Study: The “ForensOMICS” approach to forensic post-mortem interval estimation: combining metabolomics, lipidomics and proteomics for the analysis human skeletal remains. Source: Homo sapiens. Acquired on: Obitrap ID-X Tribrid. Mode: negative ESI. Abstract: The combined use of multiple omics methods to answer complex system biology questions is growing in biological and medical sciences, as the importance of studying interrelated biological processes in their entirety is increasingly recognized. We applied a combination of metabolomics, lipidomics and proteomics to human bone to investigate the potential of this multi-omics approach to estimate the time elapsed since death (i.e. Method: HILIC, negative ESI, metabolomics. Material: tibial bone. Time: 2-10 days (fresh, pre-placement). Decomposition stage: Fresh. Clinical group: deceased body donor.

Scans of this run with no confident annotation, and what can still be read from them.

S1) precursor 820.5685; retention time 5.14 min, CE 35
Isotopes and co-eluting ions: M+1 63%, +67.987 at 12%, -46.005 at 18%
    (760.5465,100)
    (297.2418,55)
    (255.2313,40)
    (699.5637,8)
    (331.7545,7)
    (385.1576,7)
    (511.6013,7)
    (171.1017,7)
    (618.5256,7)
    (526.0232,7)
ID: Ion formula probably C43H83NO11P-. (p = 0.66).
Assigned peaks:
760.5465 C41H79NO9P- (loss of C2H4O2)
699.5637 C41H80O6P- (loss of C2H3NO5)
297.2418 C18H33O3-
255.2313 C16H31O2-
171.1017 C9H15O3-

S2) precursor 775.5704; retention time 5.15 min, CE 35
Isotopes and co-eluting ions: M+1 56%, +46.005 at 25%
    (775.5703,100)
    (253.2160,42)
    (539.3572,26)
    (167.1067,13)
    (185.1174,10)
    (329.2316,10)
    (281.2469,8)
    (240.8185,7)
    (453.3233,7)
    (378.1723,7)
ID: Unknown.

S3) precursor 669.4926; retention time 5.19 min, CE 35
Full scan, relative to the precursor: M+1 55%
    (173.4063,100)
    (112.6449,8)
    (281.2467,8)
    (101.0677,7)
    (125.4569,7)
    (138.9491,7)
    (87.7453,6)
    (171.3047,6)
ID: Ion formula probably C38H69O9-. This ion alone may not settle the call. Some main peaks are unassigned, so the spectrum may be mixed.

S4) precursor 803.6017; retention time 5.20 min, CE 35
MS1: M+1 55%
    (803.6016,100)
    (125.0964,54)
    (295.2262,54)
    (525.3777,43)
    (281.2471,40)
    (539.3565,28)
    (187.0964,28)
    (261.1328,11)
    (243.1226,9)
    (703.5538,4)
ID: Ion formula probably C48H83O9-.
Assigned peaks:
803.6016 C48H83O9- (precursor)
539.3565 C30H51O8-
525.3777 C30H53O7-
295.2262 C18H31O3-
281.2471 C18H33O2-
261.1328 C12H21O6-
243.1226 C12H19O5-
187.0964 C9H15O4-
125.0964 C8H13O-

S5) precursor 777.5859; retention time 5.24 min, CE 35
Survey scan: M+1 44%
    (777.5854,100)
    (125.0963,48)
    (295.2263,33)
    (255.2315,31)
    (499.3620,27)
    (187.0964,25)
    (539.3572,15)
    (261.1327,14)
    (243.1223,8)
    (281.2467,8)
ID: Ion formula probably C46H81O9-.
Assigned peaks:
777.5854 C46H81O9- (precursor)
539.3572 C30H51O8-
499.3620 C28H51O7-
295.2263 C18H31O3-
281.2467 C18H33O2-
261.1327 C12H21O6-
255.2315 C16H31O2-
243.1223 C12H19O5-
187.0964 C9H15O4-
125.0963 C8H13O-

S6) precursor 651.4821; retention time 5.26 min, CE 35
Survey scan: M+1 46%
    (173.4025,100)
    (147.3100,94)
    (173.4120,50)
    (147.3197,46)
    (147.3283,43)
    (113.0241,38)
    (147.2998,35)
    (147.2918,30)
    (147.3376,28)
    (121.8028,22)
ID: Composition C38H67O8-; not identified further. Some main peaks are unassigned, so the spectrum may be mixed.

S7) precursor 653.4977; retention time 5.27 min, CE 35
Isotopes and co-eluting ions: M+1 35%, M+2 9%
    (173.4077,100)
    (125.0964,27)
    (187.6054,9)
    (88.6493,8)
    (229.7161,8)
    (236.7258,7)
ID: Ion formula probably C38H69O8-. This scan alone may not settle the call. Some main peaks are unassigned, so the spectrum may be mixed.

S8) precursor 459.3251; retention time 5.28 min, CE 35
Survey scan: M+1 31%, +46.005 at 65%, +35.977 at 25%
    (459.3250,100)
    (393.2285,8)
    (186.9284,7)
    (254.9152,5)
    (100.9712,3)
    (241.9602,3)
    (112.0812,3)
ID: Ion formula probably C32H43O2-. This ion alone may not settle the call.

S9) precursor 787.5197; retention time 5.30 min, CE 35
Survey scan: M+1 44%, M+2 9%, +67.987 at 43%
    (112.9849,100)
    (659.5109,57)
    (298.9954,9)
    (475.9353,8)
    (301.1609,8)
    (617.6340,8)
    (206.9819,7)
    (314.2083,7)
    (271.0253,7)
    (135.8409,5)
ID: Ion formula probably C39H77N2NaO10P-. This ion alone may not settle the call. (p = 0.72).
Assigned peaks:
659.5109 C36H72N2O6P- (loss of C3H5NaO4)
112.9849 C2H2NaO4-

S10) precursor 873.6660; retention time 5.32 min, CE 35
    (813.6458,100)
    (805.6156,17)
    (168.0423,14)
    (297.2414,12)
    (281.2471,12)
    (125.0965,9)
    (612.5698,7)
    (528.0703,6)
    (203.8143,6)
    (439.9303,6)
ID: Probably SM 42:2;O3, C47H93N2O7P, as [M+HCOO]-. (p = 0.77) The spectrum may be mixed.
Assigned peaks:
813.6458 C46H90N2O7P- (loss of C2H4O2)
612.5698 C41H74NO2-
297.2414 C18H33O3-
281.2471 C18H33O2-
168.0423 C4H11NO4P-
125.0965 C8H13O-

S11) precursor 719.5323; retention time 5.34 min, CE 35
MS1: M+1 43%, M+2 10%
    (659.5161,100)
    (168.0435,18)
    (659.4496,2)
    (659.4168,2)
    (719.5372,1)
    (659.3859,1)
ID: Ion formula probably C38H76N2O8P-.

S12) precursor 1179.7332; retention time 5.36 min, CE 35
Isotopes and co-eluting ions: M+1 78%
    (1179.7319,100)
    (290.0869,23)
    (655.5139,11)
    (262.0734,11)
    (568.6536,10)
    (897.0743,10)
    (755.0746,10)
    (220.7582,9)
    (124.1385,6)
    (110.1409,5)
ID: Likely formula C59H108N2O21 ([M-H]-, ion C59H107N2O21-).

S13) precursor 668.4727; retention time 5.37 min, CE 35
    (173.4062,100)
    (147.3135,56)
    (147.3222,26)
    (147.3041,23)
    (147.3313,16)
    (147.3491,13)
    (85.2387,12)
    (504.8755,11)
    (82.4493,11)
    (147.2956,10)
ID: Composition C37H66NO9-; not identified further. This ion alone may not settle the call. Some main peaks are unassigned, so the spectrum may be mixed.

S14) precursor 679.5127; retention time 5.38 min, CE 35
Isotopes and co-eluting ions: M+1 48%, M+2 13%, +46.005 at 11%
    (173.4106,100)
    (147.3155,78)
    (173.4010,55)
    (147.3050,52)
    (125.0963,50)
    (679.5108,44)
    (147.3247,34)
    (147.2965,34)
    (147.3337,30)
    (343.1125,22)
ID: Ion formula probably C40H71O8-. This scan alone may not settle the call. Some main peaks are unassigned, so the spectrum may be mixed.

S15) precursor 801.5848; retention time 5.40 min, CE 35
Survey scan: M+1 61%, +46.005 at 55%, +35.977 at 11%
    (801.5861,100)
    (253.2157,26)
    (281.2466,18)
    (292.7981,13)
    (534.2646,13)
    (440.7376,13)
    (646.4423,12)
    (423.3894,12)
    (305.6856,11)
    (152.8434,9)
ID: Ion formula probably C48H81O9-. This scan alone may not settle the call.

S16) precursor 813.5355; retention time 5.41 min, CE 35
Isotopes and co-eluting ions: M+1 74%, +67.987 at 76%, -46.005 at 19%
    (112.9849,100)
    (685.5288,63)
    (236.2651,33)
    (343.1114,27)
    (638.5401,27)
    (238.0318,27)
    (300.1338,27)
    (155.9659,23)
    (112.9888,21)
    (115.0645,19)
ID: Ion formula probably C41H79N2NaO10P-. This ion alone may not settle the call. (p = 0.89).
Assigned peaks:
300.1338 C12H24NNaO4P-
112.9849 C2H2NaO4-

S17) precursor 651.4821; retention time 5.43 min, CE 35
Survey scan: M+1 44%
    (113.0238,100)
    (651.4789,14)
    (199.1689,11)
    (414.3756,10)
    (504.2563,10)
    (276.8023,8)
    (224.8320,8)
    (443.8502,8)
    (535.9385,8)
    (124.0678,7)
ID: Ion formula probably C38H67O8-. (p = 0.68).
Assigned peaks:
651.4789 C38H67O8- (precursor)
199.1689 C12H23O2-
113.0238 C5H5O3-

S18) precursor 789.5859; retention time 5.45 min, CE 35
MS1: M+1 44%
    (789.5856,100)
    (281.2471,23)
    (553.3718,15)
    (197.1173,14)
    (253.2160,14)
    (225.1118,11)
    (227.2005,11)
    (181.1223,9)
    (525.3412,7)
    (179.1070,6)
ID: No annotation.

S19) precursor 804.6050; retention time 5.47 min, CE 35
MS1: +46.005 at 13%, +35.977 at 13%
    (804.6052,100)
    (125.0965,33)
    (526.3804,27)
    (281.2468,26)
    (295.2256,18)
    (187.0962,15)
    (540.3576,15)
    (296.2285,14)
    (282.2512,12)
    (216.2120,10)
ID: Ion formula probably C48H83O9-.

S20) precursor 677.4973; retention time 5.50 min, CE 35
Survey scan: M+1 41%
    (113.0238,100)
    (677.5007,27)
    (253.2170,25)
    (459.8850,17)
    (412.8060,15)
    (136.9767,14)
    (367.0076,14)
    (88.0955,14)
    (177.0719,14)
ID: Ion formula probably C40H69O8-.

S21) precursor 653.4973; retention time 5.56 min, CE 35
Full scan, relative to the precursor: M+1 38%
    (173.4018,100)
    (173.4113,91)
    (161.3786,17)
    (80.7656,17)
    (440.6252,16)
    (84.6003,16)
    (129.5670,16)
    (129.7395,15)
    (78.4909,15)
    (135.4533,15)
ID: Ion formula probably C38H69O8-. This scan alone may not settle the call. Some main peaks are unassigned, so the spectrum may be mixed.

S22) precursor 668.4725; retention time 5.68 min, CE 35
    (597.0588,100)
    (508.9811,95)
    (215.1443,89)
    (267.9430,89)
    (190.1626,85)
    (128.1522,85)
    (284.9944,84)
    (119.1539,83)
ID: Ion formula probably C37H66NO9-. This ion alone may not settle the call. Some main peaks are unassigned, so the spectrum may be mixed.

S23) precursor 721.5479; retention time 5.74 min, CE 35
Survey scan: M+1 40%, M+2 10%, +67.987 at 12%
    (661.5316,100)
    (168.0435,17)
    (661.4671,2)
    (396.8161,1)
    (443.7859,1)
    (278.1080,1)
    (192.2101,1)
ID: Composition C38H78N2O8P-; not identified further. This scan alone may not settle the call.

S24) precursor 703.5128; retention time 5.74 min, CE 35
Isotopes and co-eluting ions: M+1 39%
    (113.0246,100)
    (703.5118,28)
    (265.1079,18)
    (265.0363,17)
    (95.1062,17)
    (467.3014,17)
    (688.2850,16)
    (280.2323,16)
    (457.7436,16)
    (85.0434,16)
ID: Ion formula probably C42H71O8-.

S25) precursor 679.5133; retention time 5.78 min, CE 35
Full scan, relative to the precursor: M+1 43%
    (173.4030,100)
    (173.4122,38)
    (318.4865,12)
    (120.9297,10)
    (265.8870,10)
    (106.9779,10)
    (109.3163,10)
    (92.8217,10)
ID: Ion formula probably C40H71O8-. This scan alone may not settle the call. Some main peaks are unassigned, so the spectrum may be mixed.

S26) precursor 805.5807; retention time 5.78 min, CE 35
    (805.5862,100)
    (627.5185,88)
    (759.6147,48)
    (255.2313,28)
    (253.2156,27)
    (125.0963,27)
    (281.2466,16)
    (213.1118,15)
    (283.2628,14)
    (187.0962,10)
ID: Not annotated. The spectrum may be mixed.

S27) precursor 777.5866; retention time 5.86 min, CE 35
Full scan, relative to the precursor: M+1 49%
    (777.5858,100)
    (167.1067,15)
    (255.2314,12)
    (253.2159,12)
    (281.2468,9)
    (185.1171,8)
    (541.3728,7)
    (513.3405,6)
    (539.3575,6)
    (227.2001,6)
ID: Ion formula probably C46H81O9-.
Assigned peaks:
777.5858 C46H81O9- (precursor)
541.3728 C30H53O8-
539.3575 C30H51O8-
513.3405 C28H49O8-
281.2468 C18H33O2-
255.2314 C16H31O2-
253.2159 C16H29O2-
227.2001 C14H27O2-
185.1171 C10H17O3-
167.1067 C10H15O2-

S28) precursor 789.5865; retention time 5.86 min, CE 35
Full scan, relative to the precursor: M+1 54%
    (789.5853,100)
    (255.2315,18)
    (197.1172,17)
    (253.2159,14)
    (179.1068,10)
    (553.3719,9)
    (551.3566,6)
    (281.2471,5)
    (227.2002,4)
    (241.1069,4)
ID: Ion formula probably C47H81O9-.
Assigned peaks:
789.5853 C47H81O9- (precursor)
553.3719 C31H53O8-
551.3566 C31H51O8-
281.2471 C18H33O2-
255.2315 C16H31O2-
253.2159 C16H29O2-
241.1069 C12H17O5-
227.2002 C14H27O2-
197.1172 C11H17O3-
179.1068 C11H15O2-

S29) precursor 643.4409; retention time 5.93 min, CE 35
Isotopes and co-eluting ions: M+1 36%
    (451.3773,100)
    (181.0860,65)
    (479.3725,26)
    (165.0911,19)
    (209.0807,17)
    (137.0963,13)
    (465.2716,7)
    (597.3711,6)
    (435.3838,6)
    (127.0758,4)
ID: Ion formula probably C35H63O10-. (p = 0.61).
Assigned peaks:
479.3725 C29H51O5- (loss of C6H12O5)
451.3773 C28H51O4- (loss of C7H12O6)
209.0807 C11H13O4-
181.0860 C10H13O3-
165.0911 C10H13O2-
137.0963 C9H13O-
127.0758 C7H11O2-

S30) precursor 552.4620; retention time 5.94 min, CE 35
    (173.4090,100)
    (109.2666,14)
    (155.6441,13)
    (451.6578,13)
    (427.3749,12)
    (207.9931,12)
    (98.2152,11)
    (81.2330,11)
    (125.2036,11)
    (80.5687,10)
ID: Ion formula probably C33H62NO5-. This scan alone may not settle the call. Some main peaks are unassigned, so the spectrum may be mixed.

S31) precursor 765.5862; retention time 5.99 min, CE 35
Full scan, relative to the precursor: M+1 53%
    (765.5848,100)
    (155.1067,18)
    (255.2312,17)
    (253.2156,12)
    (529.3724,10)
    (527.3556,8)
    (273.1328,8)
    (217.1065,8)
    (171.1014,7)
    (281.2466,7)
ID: Ion formula probably C45H81O9-.
Assigned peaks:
765.5848 C45H81O9- (precursor)
529.3724 C29H53O8-
527.3556 C29H51O8-
281.2466 C18H33O2-
273.1328 C13H21O6-
255.2312 C16H31O2-
253.2156 C16H29O2-
217.1065 C10H17O5-
171.1014 C9H15O3-
155.1067 C9H15O2-

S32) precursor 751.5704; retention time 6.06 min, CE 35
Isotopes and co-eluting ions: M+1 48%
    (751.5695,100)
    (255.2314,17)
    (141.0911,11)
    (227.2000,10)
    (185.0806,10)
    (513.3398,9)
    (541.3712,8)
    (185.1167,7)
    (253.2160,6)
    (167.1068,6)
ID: Ion formula probably C44H79O9-. (p = 0.65).
Assigned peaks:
751.5695 C44H79O9- (precursor)
541.3712 C30H53O8-
513.3398 C28H49O8-
255.2314 C16H31O2-
253.2160 C16H29O2-
227.2000 C14H27O2-
185.1167 C10H17O3-
185.0806 C9H13O4-
167.1068 C10H15O2-
141.0911 C8H13O2-

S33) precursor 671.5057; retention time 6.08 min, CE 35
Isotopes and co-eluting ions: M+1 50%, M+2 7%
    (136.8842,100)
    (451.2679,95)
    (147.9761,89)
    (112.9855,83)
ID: Likely inorganic or metal-containing ion. (p = 0.65)

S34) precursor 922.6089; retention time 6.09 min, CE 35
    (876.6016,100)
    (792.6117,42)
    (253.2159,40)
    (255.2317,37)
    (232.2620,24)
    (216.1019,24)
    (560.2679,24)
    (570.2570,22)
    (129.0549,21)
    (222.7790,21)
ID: Precursor loses CH2O2 to 876.6016. The spectrum may be mixed.
